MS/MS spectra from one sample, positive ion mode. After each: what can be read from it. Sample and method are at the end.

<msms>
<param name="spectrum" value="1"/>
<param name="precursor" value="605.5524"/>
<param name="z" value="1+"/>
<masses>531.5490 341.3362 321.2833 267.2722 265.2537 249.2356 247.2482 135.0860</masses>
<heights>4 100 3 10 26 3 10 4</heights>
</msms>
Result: Tentative composition C39H73O4+. Much of the strong signal is not assigned to this ion. Elutes at 1158 s.

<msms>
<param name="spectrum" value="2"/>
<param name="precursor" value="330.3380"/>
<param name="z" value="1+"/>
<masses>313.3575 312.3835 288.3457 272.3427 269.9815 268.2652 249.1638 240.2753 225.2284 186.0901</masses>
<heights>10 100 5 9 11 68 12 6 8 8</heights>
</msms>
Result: Tentative composition C20H44NO2+. Much of the strong signal is not assigned to this ion. Elutes at 1088 s.

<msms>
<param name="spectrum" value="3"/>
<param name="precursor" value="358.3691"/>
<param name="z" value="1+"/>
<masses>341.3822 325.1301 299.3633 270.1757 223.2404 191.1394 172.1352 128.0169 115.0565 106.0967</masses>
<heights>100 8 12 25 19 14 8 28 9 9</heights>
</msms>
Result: Composition C22H48NO2+; not identified further. Elutes at 1090 s.

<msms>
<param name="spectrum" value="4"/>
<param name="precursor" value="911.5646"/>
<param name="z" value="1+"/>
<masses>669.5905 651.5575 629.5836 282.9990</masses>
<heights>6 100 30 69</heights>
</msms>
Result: C47H85NaO13P+; most likely C47H85O13P as [M+Na]+. No structure assigned. This scan alone may not settle the call. Estimated probability 0.76. Elutes at 1086 s.
Peak assignments: 282.9990 = C9H9NaO7P+

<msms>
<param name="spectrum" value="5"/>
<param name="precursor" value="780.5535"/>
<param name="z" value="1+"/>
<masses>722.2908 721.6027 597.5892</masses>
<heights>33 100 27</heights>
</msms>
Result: Composition C42H80NNaO8P+; not identified further. This scan alone may not settle the call. Much of the strong signal is not assigned to this ion. Elutes at 1143 s.

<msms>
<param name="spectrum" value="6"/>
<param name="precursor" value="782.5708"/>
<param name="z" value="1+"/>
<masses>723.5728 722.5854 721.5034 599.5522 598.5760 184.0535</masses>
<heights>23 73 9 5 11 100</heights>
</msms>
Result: Likely the lipid PC 36:4 (C44H80NO8P, [M+H]+). Estimated probability 0.81. Elutes at 1129 s.
Peak assignments: 723.5728 = C43H80O6P+ loss of CHNO2

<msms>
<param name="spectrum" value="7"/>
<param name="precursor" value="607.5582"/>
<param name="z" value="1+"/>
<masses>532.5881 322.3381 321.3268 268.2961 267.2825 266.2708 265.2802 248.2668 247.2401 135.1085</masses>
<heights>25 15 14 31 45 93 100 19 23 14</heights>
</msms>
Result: Tentative composition C39H73O4+. What was isolated is the M+2 isotope of that ion. Elutes at 1133 s.

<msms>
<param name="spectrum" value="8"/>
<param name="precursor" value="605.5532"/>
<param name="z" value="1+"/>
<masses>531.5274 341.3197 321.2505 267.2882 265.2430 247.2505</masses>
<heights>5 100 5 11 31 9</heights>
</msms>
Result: Composition C39H73O4+; not identified further. This scan alone may not settle the call. Much of the strong signal is not assigned to this ion. Elutes at 1168 s.

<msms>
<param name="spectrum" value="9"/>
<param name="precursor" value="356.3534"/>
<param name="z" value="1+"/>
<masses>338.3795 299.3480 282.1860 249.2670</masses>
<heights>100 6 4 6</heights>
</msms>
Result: Composition C22H46NO2+; not identified further. Much of the strong signal is not assigned to this ion. Elutes at 1086 s.

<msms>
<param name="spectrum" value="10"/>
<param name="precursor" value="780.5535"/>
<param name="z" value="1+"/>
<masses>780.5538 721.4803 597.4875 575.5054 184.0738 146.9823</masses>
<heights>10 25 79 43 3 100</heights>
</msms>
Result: C42H80NNaO8P+; most likely C42H80NO8P as [M+Na]+. No structure assigned. Likely class: Glycerophospholipids. Estimated probability 0.83. Elutes at 1143 s.
Peak assignments: 780.5538 = C42H80NNaO8P+ (precursor); 721.4803 = C39H71NaO8P+ loss of C3H9N; 575.5054 = C37H67O4+; 146.9823 = C2H5NaO4P+

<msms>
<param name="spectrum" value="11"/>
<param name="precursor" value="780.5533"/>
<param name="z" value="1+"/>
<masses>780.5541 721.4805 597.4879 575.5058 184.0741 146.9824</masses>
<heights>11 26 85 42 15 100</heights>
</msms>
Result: C42H80NNaO8P+; most likely C42H80NO8P as [M+Na]+. No structure assigned. Estimated probability 0.83. Elutes at 1151 s.
Peak assignments: 780.5541 = C42H80NNaO8P+ (precursor); 721.4805 = C39H71NaO8P+ loss of C3H9N; 575.5058 = C37H67O4+; 146.9824 = C2H5NaO4P+

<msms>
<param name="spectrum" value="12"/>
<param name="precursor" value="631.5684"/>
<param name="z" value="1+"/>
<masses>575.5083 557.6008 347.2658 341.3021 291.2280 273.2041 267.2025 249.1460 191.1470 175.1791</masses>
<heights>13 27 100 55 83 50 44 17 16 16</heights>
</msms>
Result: Tentative composition C41H75O4+. Much of the strong signal is not assigned to this ion. Elutes at 1161 s.

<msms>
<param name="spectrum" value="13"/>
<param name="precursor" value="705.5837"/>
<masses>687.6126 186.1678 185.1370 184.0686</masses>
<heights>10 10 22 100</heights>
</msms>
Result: Tentative composition C47H77O4+. This scan alone may not settle the call. Much of the strong signal is not assigned to this ion. Elutes at 1103 s.

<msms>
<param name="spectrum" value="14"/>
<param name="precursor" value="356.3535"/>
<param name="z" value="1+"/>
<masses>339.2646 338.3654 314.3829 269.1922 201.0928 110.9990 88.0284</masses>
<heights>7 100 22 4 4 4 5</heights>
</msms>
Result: Tentative composition C22H46NO2+. Much of the strong signal is not assigned to this ion. Elutes at 1096 s.

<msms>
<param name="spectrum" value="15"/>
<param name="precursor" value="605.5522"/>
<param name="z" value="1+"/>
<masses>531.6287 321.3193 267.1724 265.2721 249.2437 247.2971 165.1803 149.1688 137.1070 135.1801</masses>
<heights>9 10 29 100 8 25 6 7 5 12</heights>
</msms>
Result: Tentative composition C39H73O4+. This scan alone may not settle the call. Much of the strong signal is not assigned to this ion. Elutes at 1139 s.

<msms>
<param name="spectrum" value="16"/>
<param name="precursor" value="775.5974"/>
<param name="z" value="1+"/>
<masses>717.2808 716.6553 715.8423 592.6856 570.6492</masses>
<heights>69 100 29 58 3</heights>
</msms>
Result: Tentative composition C42H84N2O8P+. Much of the strong signal is not assigned to this ion. Elutes at 1172 s.

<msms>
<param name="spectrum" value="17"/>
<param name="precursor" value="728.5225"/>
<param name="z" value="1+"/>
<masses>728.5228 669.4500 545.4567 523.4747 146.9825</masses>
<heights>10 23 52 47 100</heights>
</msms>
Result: C38H76NNaO8P+; most likely C38H76NO8P as [M+Na]+. No structure assigned. Likely class: Glycerophospholipids. Estimated probability 0.90. Elutes at 1097 s.
Peak assignments: 728.5228 = C38H76NNaO8P+ (precursor); 669.4500 = C35H67NaO8P+ loss of C3H9N; 545.4567 = C33H62NaO4+ loss of C5H14NO4P; 523.4747 = C33H63O4+; 146.9825 = C2H5NaO4P+

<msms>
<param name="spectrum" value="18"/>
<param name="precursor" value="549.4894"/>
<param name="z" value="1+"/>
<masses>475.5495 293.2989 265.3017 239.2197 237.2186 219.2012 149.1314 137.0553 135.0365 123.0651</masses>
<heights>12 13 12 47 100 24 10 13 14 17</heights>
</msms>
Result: Composition C35H65O4+; not identified further. This scan alone may not settle the call. Much of the strong signal is not assigned to this ion. Elutes at 1146 s.

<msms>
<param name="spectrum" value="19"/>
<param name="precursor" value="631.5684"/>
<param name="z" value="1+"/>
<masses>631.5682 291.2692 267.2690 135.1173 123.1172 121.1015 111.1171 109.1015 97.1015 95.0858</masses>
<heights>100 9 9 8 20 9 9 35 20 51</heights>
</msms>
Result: C41H75O4+; most likely C41H76O5 as [M+H-H2O]+. No structure assigned. Estimated probability 0.88. Elutes at 1161 s.
Peak assignments: 631.5682 = C41H75O4+ (precursor); 291.2692 = C20H35O+; 267.2690 = C18H35O+; 135.1173 = C10H15+; 123.1172 = C9H15+; 121.1015 = C9H13+; 111.1171 = C8H15+; 109.1015 = C8H13+; 97.1015 = C7H13+; 95.0858 = C7H11+

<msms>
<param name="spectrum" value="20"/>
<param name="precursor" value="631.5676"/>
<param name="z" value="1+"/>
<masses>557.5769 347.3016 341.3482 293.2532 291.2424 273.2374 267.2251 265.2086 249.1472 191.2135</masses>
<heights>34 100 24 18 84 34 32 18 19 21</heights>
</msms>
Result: Tentative composition C41H75O4+. This scan alone may not settle the call. Much of the strong signal is not assigned to this ion. Elutes at 1153 s.

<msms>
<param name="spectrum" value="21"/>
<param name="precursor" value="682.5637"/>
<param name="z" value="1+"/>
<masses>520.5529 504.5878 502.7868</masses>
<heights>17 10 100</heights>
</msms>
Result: Reads as inorganic or metal-containing ion. This scan alone may not settle the call. Estimated probability 0.78. Elutes at 1150 s.

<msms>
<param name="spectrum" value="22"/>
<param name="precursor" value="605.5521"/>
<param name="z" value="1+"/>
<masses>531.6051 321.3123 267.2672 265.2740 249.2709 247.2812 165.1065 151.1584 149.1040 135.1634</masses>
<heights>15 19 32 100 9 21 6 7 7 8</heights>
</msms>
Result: Tentative composition C39H73O4+. This scan alone may not settle the call. Much of the strong signal is not assigned to this ion. Elutes at 1148 s.

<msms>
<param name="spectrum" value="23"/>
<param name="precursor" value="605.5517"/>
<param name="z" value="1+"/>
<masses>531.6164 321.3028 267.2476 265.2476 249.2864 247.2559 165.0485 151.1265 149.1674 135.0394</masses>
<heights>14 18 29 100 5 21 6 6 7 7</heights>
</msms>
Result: Composition C39H73O4+; not identified further. This scan alone may not settle the call. Much of the strong signal is not assigned to this ion. Elutes at 1129 s.

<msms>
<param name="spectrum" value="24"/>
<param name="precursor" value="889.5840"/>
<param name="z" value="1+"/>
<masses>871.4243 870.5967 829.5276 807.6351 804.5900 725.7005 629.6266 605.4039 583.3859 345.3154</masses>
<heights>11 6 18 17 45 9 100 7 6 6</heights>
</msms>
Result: Tentatively the lipid PI 38:3 (C47H85O13P, [M+H]+). This scan alone may not settle the call. Estimated probability 0.69. Elutes at 1088 s.
Peak assignments: 829.5276 = C44H78O12P+ loss of C3H8O; 629.6266 = C43H81O2+; 605.4039 = C28H62O11P+; 583.3859 = C32H55O9+; 345.3154 = C24H41O+

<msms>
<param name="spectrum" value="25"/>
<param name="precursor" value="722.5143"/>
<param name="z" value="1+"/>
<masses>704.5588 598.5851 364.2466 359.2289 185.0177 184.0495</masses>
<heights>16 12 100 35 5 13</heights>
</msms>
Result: Tentative composition C41H73NO7P+. This scan alone may not settle the call. Elutes at 1146 s.

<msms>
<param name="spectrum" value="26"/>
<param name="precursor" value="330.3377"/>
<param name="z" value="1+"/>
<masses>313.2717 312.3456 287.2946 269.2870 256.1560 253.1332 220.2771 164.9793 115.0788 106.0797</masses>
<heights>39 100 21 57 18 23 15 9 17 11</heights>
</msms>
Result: Composition C20H44NO2+; not identified further. Much of the strong signal is not assigned to this ion. Elutes at 1098 s.

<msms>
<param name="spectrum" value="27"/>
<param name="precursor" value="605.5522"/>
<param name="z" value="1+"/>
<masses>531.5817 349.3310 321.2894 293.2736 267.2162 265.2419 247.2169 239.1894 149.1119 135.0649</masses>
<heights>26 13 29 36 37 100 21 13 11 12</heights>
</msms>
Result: Tentative composition C39H73O4+. This scan alone may not settle the call. Much of the strong signal is not assigned to this ion. Elutes at 1121 s.

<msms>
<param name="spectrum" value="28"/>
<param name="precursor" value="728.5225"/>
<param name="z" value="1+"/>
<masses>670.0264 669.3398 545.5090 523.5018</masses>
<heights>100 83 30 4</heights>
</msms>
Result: Composition C38H76NNaO8P+; not identified further. This scan alone may not settle the call. Much of the strong signal is not assigned to this ion. Elutes at 1098 s.

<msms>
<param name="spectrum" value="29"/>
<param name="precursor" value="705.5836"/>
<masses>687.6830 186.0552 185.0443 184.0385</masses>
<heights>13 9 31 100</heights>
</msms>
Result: Tentative composition C47H77O4+. This scan alone may not settle the call. Much of the strong signal is not assigned to this ion. Elutes at 1113 s.

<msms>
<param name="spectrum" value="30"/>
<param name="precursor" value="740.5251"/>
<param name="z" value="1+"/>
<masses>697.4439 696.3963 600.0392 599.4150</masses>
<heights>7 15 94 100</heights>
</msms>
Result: Composition C41H75NO8P+; not identified further. This scan alone may not settle the call. Much of the strong signal is not assigned to this ion. Elutes at 1155 s.

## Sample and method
Organism: Homo sapiens
Instrument: LTQ Orbitrap Velos
Preparation in this study: Bligh-Dyer chloroform/methanol/water extraction with internal standards; reverse-phase CSH C18 LC-MS/MS on Velos Orbitrap, positive mode, 34 min gradient.
Treatment: viral protein S plasmid
Strain: HEK293T
Time: 48 h
Material: cells
Study: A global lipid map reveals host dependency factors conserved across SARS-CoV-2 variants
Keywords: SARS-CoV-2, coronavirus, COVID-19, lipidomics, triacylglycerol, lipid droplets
